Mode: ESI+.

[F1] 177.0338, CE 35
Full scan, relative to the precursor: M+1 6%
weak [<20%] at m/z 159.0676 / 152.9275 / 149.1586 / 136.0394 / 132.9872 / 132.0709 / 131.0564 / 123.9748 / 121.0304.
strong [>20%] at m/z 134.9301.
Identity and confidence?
Reads as inorganic or metal-containing ion. This scan alone may not settle the call. Retention 4.6 min.

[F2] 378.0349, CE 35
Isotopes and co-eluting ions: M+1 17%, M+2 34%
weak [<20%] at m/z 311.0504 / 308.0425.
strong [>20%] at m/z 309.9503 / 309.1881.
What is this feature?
Reads as inorganic or metal-containing ion. This scan alone may not settle the call. Retention 4.6 min.

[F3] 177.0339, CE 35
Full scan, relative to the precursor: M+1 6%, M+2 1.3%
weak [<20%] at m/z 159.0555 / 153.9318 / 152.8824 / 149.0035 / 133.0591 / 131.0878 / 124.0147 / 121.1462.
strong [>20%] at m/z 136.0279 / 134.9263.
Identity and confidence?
Reads as inorganic or metal-containing ion. This scan alone may not settle the call. Retention 4.8 min.

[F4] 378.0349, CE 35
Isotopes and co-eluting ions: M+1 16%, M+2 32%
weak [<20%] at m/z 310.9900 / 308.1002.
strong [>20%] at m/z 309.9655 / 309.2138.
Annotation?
Reads as inorganic or metal-containing ion. This scan alone may not settle the call. Retention 4.8 min.

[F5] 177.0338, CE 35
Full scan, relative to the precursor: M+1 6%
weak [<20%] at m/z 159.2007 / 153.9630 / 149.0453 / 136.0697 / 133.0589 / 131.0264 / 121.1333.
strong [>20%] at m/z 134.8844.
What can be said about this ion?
Reads as inorganic or metal-containing ion. This scan alone may not settle the call. Retention 4.4 min.

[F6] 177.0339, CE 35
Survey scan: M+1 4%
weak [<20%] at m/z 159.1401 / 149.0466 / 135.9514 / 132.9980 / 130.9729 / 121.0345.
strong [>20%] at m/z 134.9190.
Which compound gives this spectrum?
Reads as inorganic or metal-containing ion. Retention 4.8 min.

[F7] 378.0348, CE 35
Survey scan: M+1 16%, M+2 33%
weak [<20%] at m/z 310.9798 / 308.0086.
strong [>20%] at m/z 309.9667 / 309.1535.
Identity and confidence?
Reads as inorganic or metal-containing ion. Retention 4.7 min.

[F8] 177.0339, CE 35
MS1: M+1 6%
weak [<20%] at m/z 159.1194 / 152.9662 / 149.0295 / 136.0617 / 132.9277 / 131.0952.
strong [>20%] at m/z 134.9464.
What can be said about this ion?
Reads as inorganic or metal-containing ion. This scan alone may not settle the call. Retention 4.4 min.

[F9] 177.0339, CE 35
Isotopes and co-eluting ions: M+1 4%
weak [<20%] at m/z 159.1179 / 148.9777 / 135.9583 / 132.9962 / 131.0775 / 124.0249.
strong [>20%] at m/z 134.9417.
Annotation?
Reads as inorganic or metal-containing ion. This scan alone may not settle the call. Retention 4.6 min.

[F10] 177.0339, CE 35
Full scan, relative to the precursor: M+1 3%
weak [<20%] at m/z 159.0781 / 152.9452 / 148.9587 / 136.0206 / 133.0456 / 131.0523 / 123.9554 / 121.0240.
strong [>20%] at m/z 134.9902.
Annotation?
Reads as inorganic or metal-containing ion. This scan alone may not settle the call. Retention 5.0 min.

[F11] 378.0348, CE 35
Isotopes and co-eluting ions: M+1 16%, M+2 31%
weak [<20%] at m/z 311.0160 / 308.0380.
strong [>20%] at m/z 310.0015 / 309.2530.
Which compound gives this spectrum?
Reads as inorganic or metal-containing ion. This scan alone may not settle the call. Retention 4.4 min.

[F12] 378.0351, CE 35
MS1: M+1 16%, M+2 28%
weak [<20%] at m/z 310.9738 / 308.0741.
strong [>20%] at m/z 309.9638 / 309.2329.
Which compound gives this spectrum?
Reads as inorganic or metal-containing ion. Retention 4.9 min.

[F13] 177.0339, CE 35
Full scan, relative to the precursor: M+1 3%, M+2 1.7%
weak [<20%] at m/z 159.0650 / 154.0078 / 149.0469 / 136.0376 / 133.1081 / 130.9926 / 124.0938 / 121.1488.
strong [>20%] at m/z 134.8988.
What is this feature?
Reads as inorganic or metal-containing ion. This scan alone may not settle the call. Retention 4.7 min.

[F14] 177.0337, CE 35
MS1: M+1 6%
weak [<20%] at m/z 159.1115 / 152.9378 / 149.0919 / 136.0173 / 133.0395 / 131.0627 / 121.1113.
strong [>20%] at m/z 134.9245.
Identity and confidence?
Reads as inorganic or metal-containing ion. Retention 4.5 min.

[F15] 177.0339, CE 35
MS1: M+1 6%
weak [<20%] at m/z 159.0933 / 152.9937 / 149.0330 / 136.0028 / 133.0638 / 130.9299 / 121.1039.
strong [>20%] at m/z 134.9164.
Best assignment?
Reads as inorganic or metal-containing ion. This scan alone may not settle the call. Retention 5.0 min.

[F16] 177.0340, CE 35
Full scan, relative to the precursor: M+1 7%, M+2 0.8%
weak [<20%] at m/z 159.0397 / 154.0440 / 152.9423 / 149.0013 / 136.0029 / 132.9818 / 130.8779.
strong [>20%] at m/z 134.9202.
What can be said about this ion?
Reads as inorganic or metal-containing ion. This scan alone may not settle the call. Retention 4.9 min.

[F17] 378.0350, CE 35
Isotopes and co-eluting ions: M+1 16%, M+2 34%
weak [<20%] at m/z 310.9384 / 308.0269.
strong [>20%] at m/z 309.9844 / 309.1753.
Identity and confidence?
Reads as inorganic or metal-containing ion. Retention 4.5 min.

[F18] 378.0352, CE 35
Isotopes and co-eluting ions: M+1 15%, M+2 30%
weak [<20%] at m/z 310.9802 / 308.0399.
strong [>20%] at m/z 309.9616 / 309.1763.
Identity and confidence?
Reads as inorganic or metal-containing ion. This scan alone may not settle the call. Retention 4.9 min.

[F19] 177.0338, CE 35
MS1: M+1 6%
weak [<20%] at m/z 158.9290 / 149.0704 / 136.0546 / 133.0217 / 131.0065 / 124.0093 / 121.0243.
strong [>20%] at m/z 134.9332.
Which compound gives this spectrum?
Reads as inorganic or metal-containing ion. This scan alone may not settle the call. Retention 4.4 min.

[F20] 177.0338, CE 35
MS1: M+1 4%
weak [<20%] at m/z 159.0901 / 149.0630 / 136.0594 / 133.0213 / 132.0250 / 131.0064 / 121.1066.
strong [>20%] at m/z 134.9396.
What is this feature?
Reads as inorganic or metal-containing ion. This scan alone may not settle the call. Retention 4.5 min.

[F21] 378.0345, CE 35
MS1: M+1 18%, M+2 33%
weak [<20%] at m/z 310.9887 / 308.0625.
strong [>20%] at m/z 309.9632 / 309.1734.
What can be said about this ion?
Reads as inorganic or metal-containing ion. This scan alone may not settle the call. Retention 4.4 min.

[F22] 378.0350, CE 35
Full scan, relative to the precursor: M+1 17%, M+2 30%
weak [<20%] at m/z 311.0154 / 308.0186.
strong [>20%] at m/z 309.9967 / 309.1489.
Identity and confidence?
Reads as inorganic or metal-containing ion. This scan alone may not settle the call. Retention 4.9 min.

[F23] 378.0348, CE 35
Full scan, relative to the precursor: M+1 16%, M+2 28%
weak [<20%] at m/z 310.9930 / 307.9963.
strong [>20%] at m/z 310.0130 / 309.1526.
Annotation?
Reads as inorganic or metal-containing ion. This scan alone may not settle the call. Retention 4.6 min.

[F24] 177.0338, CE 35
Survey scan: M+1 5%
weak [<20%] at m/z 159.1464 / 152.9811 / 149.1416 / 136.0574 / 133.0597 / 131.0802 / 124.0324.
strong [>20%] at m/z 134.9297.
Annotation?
Reads as inorganic or metal-containing ion. This scan alone may not settle the call. Retention 4.5 min.

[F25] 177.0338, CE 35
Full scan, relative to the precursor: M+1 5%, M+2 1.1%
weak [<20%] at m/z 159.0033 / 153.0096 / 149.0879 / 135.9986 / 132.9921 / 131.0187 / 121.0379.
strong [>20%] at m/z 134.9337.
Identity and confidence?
Reads as inorganic or metal-containing ion. This scan alone may not settle the call. Retention 4.8 min.

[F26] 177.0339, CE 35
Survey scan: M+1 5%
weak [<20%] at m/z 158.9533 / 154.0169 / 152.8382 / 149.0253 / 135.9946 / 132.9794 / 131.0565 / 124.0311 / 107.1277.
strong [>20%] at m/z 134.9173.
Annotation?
Reads as inorganic or metal-containing ion. This scan alone may not settle the call. Retention 4.9 min.

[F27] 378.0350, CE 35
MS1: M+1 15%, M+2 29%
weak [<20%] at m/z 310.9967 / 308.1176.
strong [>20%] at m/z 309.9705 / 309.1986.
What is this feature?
Reads as inorganic or metal-containing ion. This scan alone may not settle the call. Retention 4.8 min.

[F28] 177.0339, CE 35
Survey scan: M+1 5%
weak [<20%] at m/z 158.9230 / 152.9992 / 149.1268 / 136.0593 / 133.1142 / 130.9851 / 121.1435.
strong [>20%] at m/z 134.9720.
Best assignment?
Reads as inorganic or metal-containing ion. This scan alone may not settle the call. Retention 4.9 min.

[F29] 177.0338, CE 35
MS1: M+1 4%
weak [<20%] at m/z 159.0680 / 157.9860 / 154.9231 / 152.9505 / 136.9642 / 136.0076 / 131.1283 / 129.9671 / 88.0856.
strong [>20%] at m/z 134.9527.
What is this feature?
Reads as inorganic or metal-containing ion. This scan alone may not settle the call. Retention 4.7 min.

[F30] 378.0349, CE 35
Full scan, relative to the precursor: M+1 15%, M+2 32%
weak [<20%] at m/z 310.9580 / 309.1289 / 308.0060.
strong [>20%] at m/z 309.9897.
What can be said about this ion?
Reads as inorganic or metal-containing ion. This scan alone may not settle the call. Retention 4.5 min.

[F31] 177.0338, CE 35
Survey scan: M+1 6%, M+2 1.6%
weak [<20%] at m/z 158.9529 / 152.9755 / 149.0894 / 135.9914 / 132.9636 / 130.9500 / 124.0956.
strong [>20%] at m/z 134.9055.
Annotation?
Reads as inorganic or metal-containing ion. This scan alone may not settle the call. Retention 4.7 min.

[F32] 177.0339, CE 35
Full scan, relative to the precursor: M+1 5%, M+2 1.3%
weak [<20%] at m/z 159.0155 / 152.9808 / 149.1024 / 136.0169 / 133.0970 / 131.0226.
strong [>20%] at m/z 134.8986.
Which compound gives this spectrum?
Reads as inorganic or metal-containing ion. This scan alone may not settle the call. Retention 4.6 min.

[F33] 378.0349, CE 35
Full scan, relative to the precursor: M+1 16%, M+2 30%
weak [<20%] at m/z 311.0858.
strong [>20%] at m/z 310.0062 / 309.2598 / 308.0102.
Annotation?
Reads as inorganic or metal-containing ion. This scan alone may not settle the call. Retention 4.9 min.

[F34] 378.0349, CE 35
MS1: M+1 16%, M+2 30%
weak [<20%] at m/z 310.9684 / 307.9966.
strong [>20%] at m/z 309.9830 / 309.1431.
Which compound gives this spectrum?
Reads as inorganic or metal-containing ion. This scan alone may not settle the call. Retention 4.5 min.

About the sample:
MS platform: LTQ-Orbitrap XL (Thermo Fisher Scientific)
Sample metadata: a blank or control run
Title: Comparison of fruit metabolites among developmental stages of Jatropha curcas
